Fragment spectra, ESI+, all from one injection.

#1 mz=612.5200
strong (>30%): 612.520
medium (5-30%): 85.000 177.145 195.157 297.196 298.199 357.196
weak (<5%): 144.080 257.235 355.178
Fragments with one fitting formula: 144.080 C10H10N+. No confident formula. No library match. It comes off at 557 s.

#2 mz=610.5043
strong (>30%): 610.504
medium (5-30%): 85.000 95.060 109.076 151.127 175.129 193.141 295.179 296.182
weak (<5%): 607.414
Fragments with one fitting formula: 109.076 C6H9N2+. No confident formula. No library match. It comes off at 536 s.

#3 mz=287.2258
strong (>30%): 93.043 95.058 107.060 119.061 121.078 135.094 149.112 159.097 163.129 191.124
No confident formula. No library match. It comes off at 518 s.

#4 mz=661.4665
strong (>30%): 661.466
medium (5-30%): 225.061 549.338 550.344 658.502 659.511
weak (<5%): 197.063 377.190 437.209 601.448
Best ion formula, uncertain: C37H66NaO8+. (p = 0.59). It comes off at 609 s.
Fragment ions: 225.061 = C7H13O8+; 549.338 = C29H50NaO8+; 601.448 = C37H61O6+ (H5NaO2 lost); 661.466 = C37H66NaO8+ (precursor)

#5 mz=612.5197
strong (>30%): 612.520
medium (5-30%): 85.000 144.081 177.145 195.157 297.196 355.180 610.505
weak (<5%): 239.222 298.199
Fragments with one fitting formula: 144.081 C10H10N+. No confident formula. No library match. It comes off at 552 s.

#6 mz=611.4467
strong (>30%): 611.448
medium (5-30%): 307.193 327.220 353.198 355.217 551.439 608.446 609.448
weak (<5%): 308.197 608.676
No confident formula. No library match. It comes off at 619 s.

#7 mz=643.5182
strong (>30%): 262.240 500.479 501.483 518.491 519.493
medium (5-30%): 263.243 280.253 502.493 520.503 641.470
Best ion formula, uncertain: C36H72N2O5P+. Another ion of the same compound would help confirm this. It comes off at 574 s.

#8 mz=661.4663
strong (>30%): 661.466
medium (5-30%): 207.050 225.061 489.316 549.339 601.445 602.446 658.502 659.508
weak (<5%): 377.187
Best ion formula, uncertain: C37H66NaO8+. It comes off at 613 s.

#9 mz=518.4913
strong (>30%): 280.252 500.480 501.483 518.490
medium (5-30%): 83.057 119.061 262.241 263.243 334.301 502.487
Losses from the precursor: H2O to 500.480. Fragments with one fitting formula: 119.061 C7H7N2+. No confident formula. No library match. It comes off at 537 s.

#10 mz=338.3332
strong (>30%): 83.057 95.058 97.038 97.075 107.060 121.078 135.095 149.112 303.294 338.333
No confident formula. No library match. It comes off at 522 s.

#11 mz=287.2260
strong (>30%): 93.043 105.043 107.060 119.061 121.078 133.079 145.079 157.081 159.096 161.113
No confident formula. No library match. It comes off at 515 s.

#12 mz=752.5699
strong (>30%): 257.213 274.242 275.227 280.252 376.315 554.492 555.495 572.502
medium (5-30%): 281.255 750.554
No confident formula. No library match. It comes off at 559 s.

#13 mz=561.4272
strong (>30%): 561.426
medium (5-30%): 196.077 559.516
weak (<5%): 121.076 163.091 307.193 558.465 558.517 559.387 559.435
Fragments with one fitting formula: 121.076 C7H9N2+. No confident formula. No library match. It comes off at 639 s.

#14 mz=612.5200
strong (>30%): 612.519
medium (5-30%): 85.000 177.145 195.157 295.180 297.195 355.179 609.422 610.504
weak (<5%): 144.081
Fragments with one fitting formula: 144.081 C10H10N+. No confident formula. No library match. It comes off at 549 s.

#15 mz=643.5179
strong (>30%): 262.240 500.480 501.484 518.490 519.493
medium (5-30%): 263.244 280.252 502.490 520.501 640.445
Best ion formula, uncertain: C36H72N2O5P+. Another ion of the same compound would help confirm this. It comes off at 570 s.

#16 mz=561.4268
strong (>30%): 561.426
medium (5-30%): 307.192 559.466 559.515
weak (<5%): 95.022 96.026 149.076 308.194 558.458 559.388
No confident formula. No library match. It comes off at 635 s.

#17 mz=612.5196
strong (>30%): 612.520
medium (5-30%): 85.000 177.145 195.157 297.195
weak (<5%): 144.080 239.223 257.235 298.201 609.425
Fragments with one fitting formula: 144.080 C10H10N+. No confident formula. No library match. It comes off at 561 s.

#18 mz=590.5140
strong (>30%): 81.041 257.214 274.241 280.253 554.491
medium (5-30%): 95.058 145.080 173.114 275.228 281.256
Losses from the precursor: 2 H2O to 554.491. No confident formula. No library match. It comes off at 603 s.

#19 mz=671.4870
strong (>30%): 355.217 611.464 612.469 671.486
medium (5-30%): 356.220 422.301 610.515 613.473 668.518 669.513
Best ion formula, uncertain: C39H68NaO7+. It comes off at 600 s.

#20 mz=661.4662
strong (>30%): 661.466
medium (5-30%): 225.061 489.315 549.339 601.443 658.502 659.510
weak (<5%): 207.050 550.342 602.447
Best ion formula, uncertain: C37H66NaO8+. (p = 0.59). It comes off at 611 s.
Fragment ions: 207.050 = C7H11O7+; 225.061 = C7H13O8+; 549.339 = C29H50NaO8+; 601.443 = C35H62NaO6+ (C2H4O2 lost); 661.466 = C37H66NaO8+ (precursor)

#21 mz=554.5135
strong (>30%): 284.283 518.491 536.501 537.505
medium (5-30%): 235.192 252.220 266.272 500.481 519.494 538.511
Losses from the precursor: H2O to 536.501, 2 H2O to 518.491. No confident formula. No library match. It comes off at 610 s.

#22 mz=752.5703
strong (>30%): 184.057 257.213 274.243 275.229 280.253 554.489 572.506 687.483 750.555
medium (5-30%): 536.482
Best ion formula, uncertain: C43H78NO9+. It comes off at 562 s.

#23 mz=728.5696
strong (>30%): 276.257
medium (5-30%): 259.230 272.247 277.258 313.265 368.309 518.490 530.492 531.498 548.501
Best ion formula, uncertain: C41H78NO9+. This scan alone may not settle the call. Some main peaks are unassigned, so the spectrum may be mixed. It comes off at 556 s.

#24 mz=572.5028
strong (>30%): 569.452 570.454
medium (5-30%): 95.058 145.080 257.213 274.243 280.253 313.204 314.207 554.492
Losses from the precursor: H2O to 554.492. No confident formula. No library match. It comes off at 603 s.

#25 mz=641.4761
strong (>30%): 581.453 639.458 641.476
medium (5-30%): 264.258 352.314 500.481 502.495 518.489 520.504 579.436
Losses from the precursor: C2H4O2 to 581.453. No confident formula. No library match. It comes off at 601 s.

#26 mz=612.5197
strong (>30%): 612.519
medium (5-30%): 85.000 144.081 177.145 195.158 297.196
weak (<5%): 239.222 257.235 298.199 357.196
Fragments with one fitting formula: 144.081 C10H10N+. No confident formula. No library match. It comes off at 562 s.

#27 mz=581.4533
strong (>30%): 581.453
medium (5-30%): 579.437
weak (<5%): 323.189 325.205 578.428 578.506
Tentative formulas, best first: C33H61N2O6+ (49% of fragment height). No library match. It comes off at 628 s.

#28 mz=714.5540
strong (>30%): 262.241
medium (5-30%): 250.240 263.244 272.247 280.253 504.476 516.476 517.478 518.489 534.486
Best ion formula, uncertain: C40H76NO9+. Some main peaks are unassigned, so the spectrum may be mixed. It comes off at 541 s.

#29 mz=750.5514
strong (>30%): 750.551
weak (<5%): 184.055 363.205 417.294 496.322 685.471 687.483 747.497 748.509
Best ion formula, uncertain: C41H77NNaO9+. Another ion of the same compound would help confirm this. It comes off at 553 s.

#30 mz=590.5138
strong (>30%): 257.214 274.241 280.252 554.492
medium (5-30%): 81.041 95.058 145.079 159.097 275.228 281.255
Losses from the precursor: 2 H2O to 554.492. No confident formula. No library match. It comes off at 602 s.

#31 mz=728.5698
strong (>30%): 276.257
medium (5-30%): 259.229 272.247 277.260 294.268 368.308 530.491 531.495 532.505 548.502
Best ion formula, uncertain: C41H78NO9+. This scan alone may not settle the call. Some main peaks are unassigned, so the spectrum may be mixed. It comes off at 553 s.

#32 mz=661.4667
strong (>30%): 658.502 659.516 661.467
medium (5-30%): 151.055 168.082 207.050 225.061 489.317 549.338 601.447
Best ion formula, uncertain: C37H66NaO8+. It comes off at 617 s.

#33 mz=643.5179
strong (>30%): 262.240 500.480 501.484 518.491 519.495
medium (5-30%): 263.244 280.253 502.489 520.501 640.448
Best ion formula, uncertain: C36H72N2O5P+. Another ion of the same compound would help confirm this. It comes off at 569 s.

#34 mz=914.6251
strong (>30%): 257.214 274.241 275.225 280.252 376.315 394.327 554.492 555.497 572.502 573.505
No confident formula. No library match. It comes off at 524 s.

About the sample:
Sample origin: Lobophytum sp.
Mass spectrometer: maXis
Study design: Extracts of soft corals of the genus Lobophytum collected at Sabang Island were profiled by LC-MS/MS for diterpenes (cembranoids) and analysed by molecular networking.
Sample metadata: material: soft coral extract
Project: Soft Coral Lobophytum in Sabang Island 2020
